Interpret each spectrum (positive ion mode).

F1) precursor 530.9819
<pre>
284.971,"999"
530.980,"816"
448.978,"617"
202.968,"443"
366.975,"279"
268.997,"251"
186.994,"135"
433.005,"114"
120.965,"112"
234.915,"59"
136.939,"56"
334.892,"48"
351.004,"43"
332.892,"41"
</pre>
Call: Likely inorganic or metal-containing ion. Confidence 0.80. Retention time: 0.5 min.

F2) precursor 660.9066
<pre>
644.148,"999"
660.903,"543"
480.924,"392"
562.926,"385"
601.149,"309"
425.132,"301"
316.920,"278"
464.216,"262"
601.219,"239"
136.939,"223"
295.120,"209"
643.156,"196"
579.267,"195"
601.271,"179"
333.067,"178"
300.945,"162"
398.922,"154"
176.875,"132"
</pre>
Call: Likely inorganic or metal-containing ion. A better scan would help confirm this. Confidence 0.75. Retention time: 0.5 min.

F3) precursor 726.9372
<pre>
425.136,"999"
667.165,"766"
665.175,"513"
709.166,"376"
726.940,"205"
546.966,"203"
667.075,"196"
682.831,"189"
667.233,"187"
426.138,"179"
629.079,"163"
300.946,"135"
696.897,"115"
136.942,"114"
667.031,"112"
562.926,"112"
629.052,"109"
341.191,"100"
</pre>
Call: Likely salt cluster ion: C14H24O18PNa6K2+. A better scan would help confirm this. Confidence 0.86. Retention time: 0.5 min.

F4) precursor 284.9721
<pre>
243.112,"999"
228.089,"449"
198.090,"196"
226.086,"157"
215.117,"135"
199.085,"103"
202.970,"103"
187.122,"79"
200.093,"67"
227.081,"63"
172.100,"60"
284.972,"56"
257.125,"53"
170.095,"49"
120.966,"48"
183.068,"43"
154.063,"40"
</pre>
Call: Likely salt cluster ion: C6H9O6Na3K+. A better scan would help confirm this. Confidence 0.95. Retention time: 0.5 min.

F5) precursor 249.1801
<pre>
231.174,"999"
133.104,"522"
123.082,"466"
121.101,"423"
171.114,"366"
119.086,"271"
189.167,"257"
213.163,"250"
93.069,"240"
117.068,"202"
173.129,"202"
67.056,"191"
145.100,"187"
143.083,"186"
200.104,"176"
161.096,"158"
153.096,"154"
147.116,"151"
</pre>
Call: Unknown. Retention time: 0.5 min.

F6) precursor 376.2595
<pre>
376.260,"999" [precursor]
302.187,"217" [C17H24N3O2+ (C4H10O lost)]
292.203,"124" [C16H26N3O2+ (C5H8O lost)]
293.186,"119" [C16H25N2O3+ (C5H9N lost)]
209.129,"95" [C11H17N2O2+]
275.176,"88" [C16H23N2O2+]
218.129,"39" [C12H16N3O+]
57.073,"38"
358.249,"32" [C21H32N3O2+ (H2O lost)]
219.113,"21" [C12H15N2O2+]
208.145,"18" [C11H18N3O+]
126.055,"17" [C6H8NO2+]
125.071,"16" [C6H9N2O+]
191.118,"14" [C11H15N2O+]
210.113,"11" [C11H16NO3+]
</pre>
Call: Tentatively CC(C)(C)C(=O)Nc1cc(NC(=O)C(C)(C)C)cc(NC(=O)C(C)(C)C)c1 (C21H33N3O3, [M+H]+). Likely class: Benzene and substituted derivatives. Confidence 0.70. Retention time: 0.5 min.
Ranked candidates for C21H33N3O3 [M+H]+: 0.70 CC(C)(C)C(=O)Nc1cc(NC(=O)C(C)(C)C)cc(NC(=O)C(C)(C)C)c1 | 0.30 something else

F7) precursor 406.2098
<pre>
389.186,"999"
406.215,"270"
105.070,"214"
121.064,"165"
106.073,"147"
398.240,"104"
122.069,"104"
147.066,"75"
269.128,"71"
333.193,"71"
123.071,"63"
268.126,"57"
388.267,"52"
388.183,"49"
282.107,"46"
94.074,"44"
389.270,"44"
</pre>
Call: Fragments with one fitting formula: 105.070 C8H9+. Candidate ion formulas, none certain: C22H29N3NaO3+ 0.19. Retention time: 0.5 min.

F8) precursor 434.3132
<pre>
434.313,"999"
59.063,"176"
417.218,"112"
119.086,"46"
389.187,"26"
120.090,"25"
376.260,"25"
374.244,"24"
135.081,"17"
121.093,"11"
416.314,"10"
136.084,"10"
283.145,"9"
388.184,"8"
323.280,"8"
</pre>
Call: Fragments with one fitting formula: 135.081 C9H11O+, 119.086 C9H11+. Retention time: 0.6 min.

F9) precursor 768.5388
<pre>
376.260,"999"
393.286,"594" [C21H37N4O3+]
768.536,"183" [precursor]
751.511,"92" [C42H67N6O6+ (NH3 lost)]
</pre>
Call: Tentatively CC(C)(C)C(=O)Nc1cc(NC(=O)C(C)(C)C)cc(NC(=O)C(C)(C)C)c1 (C21H33N3O3, [2M+NH4]+). Likely class: Benzene and substituted derivatives. Another ion of the same compound would help confirm this. Confidence 0.64. Retention time: 0.6 min.

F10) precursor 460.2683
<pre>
460.270,"999" [precursor]
415.212,"724" [C24H31O6+ (C2H7N lost)]
119.086,"642" [C9H11+]
135.080,"188" [C9H11O+]
281.138,"116" [C15H21O5+]
</pre>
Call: Tentative composition C26H38NO6+. Confidence 0.59. Retention time: 0.7 min.

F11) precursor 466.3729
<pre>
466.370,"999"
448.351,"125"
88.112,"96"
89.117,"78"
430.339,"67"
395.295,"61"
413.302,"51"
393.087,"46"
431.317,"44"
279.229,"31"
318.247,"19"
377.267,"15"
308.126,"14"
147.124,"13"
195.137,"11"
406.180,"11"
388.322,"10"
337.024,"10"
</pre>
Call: Tentative composition C24H52NO7+. This spectrum alone may not be enough to confirm it. Retention time: 0.7 min.

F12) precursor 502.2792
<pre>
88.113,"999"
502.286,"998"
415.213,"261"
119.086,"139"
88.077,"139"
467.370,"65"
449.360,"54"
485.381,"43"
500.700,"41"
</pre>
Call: Fragments with one fitting formula: 119.086 C9H11+, 88.113 C5H14N+. Retention time: 0.7 min.

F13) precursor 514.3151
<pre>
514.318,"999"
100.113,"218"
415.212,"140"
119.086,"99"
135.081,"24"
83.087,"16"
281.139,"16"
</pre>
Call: Fragments with one fitting formula: 135.081 C9H11O+, 119.086 C9H11+, 100.113 C6H14N+. Candidate ion formulas, none certain: C30H44NO6+ 0.49. Retention time: 0.7 min.

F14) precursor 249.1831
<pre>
249.185,"999" [precursor]
231.176,"162"
189.163,"153" [C14H21+ (C2H4O2 lost)]
133.102,"111"
119.085,"104" [C9H11+]
147.115,"101"
135.117,"77" [C10H15+]
161.095,"73" [C11H13O+ (C5H12O lost)]
161.133,"72" [C12H17+ (C4H8O2 lost)]
167.105,"68"
121.100,"68" [C9H13+]
203.181,"66" [C15H23+ (CH2O2 lost)]
149.132,"64" [C11H17+]
175.149,"63" [C13H19+ (C3H6O2 lost)]
163.149,"62" [C12H19+ (C4H6O2 lost)]
213.167,"61"
179.102,"51"
117.069,"44" [C9H9+]
</pre>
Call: The ion is C16H25O2+. Confidence 1.00. Retention time: 0.7 min.

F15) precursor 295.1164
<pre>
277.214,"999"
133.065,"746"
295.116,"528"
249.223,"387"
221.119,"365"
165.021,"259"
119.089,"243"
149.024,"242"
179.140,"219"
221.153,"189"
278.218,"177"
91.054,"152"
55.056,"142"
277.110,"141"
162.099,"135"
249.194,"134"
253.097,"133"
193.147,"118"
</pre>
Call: Tentative composition C15H19O6+. A better scan would help confirm this. Retention time: 0.7 min.

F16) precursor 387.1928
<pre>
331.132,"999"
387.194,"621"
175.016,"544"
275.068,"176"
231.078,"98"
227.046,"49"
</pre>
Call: Tentative composition C21H27N2O5+. A better scan would help confirm this. Retention time: 0.7 min.

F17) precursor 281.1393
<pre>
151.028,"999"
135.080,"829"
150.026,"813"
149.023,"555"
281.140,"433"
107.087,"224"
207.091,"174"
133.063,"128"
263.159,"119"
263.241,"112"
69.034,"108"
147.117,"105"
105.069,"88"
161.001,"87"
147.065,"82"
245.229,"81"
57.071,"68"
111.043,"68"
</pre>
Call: The ion is C15H21O5+. A better scan would help confirm this. Retention time: 0.7 min.

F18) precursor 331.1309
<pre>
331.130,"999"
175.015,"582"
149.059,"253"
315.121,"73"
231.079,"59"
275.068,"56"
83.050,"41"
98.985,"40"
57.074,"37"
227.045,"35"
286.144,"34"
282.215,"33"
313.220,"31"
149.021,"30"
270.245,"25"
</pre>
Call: Candidate ion formulas, none certain: C15H24O6P+ 0.30. Retention time: 0.8 min.

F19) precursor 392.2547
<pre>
392.255,"999" [precursor]
308.197,"514" [C16H26N3O3+ (C5H8O lost)]
374.244,"408" [C21H32N3O3+ (H2O lost)]
207.113,"94" [C11H15N2O2+]
224.139,"70" [C11H18N3O2+]
57.072,"64"
376.259,"61"
290.186,"25" [C16H24N3O2+]
149.022,"21" [C8H5O3+]
</pre>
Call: C21H34N3O4+; most likely C21H33N3O4 as [M+H]+. No structure assigned. Confidence 0.74. Retention time: 0.8 min.
Ranked candidates for C21H33N3O4 [M+H]+: 0.19 CC(C)(C)C(=O)Nc1cc(NC(=O)C(C)(C)C)c(O)c(NC(=O)C(C)(C)C)c1 (in silico) | 0.81 something else

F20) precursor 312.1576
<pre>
312.159,"999" [precursor]
227.070,"816" [C14H11O3+ (C5H11N lost)]
169.064,"650" [C12H9O+]
141.070,"567" [C11H9+]
199.076,"184" [C13H11O2+]
197.060,"180" [C13H9O2+]
112.076,"110" [C6H10NO+]
277.214,"108"
115.054,"101" [C9H7+]
295.226,"85"
144.063,"82"
267.221,"79"
161.057,"76"
131.049,"69" [C9H7O+]
69.072,"60"
103.055,"54" [C8H7+]
86.100,"52"
164.106,"51" [C10H14NO+]
</pre>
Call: [M+H]+ of C19H21NO3, probably Piperettine, O=C(C=CC=CC=Cc1ccc2c(c1)OCO2)N1CCCCC1. Likely class: Benzodioxoles. Confidence 0.71. Retention time: 0.8 min.
Ranked candidates for C19H21NO3 [M+H]+: 0.71 Piperettine, O=C(C=CC=CC=Cc1ccc2c(c1)OCO2)N1CCCCC1 | 0.29 something else

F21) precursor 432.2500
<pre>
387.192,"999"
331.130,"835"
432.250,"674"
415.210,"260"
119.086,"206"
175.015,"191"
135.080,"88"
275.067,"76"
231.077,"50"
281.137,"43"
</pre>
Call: Losses from the precursor: C2H7N to 387.192. Fragments with one fitting formula: 119.086 C9H11+. Candidate ion formulas, none certain: C21H39NO6P+ 0.38. Retention time: 0.8 min.

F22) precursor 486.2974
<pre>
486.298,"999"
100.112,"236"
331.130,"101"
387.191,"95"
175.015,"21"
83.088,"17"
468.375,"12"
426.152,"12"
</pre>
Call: Fragments with one fitting formula: 100.112 C6H14N+. Candidate ion formulas, none certain: C25H45NO6P+ 0.40. Retention time: 0.8 min.

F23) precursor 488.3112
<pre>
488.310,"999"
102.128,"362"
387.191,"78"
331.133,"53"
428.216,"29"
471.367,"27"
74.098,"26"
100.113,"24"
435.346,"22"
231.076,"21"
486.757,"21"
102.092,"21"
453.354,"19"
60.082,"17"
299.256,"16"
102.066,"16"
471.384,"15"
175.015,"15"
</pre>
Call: Fragments with one fitting formula: 102.128 C6H16N+, 102.092 C5H12NO+, 100.113 C6H14N+. Retention time: 0.8 min.

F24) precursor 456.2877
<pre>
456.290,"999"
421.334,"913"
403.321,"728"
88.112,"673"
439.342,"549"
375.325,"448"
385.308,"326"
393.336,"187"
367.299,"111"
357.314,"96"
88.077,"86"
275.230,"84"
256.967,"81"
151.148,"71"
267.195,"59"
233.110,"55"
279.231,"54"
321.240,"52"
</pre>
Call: Fragments with one fitting formula: 151.148 C11H19+, 88.112 C5H14N+, 88.077 C4H10NO+. Retention time: 0.8 min.

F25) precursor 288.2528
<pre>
288.254,"999" [precursor]
227.200,"155" [C14H27O2+ (C2H7NO lost)]
106.087,"147"
116.071,"99" [C5H10NO2+]
88.076,"86" [C4H10NO+]
271.227,"78" [C16H31O3+ (NH3 lost)]
270.240,"57"
253.213,"45"
73.028,"35" [C3H5O2+]
70.068,"31"
226.214,"23"
121.100,"21" [C9H13+]
191.178,"21" [C14H23+ (C2H11NO3 lost)]
102.054,"20" [C4H8NO2+]
135.118,"19"
253.178,"18"
229.214,"17"
153.127,"16" [C10H17O+]
</pre>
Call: Likely Lauryl diethanolamide, CCCCCCCCCCCC(=O)N(CCO)CCO or a close isomer (C16H33NO3, [M+H]+). Confidence 0.85. Retention time: 0.9 min.
Ranked candidates for C16H33NO3 [M+H]+: 0.85 Lauryl diethanolamide, CCCCCCCCCCCC(=O)N(CCO)CCO | 0.15 something else

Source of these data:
Organism or sample type: Homo sapiens
Preparation in this study: Serum lipid extraction.
This injection: method: LC-QTOF positive mode; clinical group: benign multiple sclerosis; material: serum
Project: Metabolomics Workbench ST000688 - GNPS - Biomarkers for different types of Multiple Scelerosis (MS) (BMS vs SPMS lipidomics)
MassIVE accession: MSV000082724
